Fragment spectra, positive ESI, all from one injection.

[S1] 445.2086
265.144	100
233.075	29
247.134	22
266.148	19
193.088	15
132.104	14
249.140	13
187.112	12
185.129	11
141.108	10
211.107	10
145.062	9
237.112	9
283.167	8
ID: C21H33O10+; most likely C21H32O10 as [M+H]+. No structure assigned. RT 2.5 min.

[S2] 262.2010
227.164	100	C13H23O3+ loss of H2O + NH3
209.154	28	C13H21O2+ loss of 2 H2O + NH3
127.112	23	C8H15O+ loss of C5H13NO3
245.140	17
227.129	12
125.097	11
109.102	10
171.101	9
189.108	9
123.079	9	C8H11O+ loss of C5H17NO3
149.134	8
191.147	7
173.132	7	C13H17+ loss of H11NO4
151.110	7	C10H15O+ loss of C3H13NO3
ID: Ion formula probably C13H28NO4+. This scan alone may not settle the call. RT 3.0 min.
Chance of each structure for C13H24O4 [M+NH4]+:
  0.06 SCB1, CC(C)CCCCC(O)C1C(=O)OCC1CO
  0.04 COC(=O)C1CCC(C)(C(C)(C)O)OC1(C)C
  0.90 none of these

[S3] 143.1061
143.106	100	C8H15O2+ precursor
125.096	92	C8H13O+ loss of H2O
97.100	75	C7H13+ loss of CH2O2
126.098	18
107.084	18
83.085	14	C6H11+ loss of C2H4O2
125.058	10
125.074	7
79.053	7	C6H7+ loss of C2H8O2
87.048	6
99.008	6
84.053	6
86.057	6
77.911	6
ID: C8H15O2+; most likely C8H14O2 as [M+H]+. No structure assigned. This scan alone may not settle the call. RT 2.8 min.
Chance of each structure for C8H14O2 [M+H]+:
  0.08 gamma-Octanolactone, CCCCC1CCC(=O)O1
  0.04 CCCC1CCCC(=O)O1
  0.88 none of these

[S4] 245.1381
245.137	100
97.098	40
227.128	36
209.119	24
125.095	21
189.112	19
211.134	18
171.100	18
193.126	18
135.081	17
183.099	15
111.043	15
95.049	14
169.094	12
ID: Fragments with one fitting formula: 95.049 C6H7O+. RT 2.9 min.

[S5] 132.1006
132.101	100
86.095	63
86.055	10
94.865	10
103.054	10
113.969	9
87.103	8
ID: Losses from the precursor: CH2O2 to 86.095. RT 2.8 min.

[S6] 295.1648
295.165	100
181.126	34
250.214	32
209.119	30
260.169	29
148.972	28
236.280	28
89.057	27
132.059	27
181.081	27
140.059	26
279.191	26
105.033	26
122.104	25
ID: Ion formula probably C15H23N2O4+. The call may need more than this one scan. Some main peaks are unassigned, so the spectrum may be mixed. RT 3.0 min.

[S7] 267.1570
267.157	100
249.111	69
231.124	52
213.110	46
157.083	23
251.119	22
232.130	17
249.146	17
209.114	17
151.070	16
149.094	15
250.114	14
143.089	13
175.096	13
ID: Ion formula probably C13H24NaO4+. This scan alone may not settle the call. RT 2.6 min.

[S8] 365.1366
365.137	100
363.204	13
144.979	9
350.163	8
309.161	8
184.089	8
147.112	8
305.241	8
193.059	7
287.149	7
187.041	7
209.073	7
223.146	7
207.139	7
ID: Ion formula C20H22NaO5+; adduct and structure open. Another ion of the same compound would help confirm this. RT 2.5 min.

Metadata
Organism or sample type: Homo sapiens
Instrument: maXis
Study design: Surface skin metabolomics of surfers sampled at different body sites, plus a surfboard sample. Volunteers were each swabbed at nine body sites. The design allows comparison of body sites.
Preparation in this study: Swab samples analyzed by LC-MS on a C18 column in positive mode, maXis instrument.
Sample: method: C18 column, positive mode, maXis; material: skin swab, foot
Project: Surferbiome London
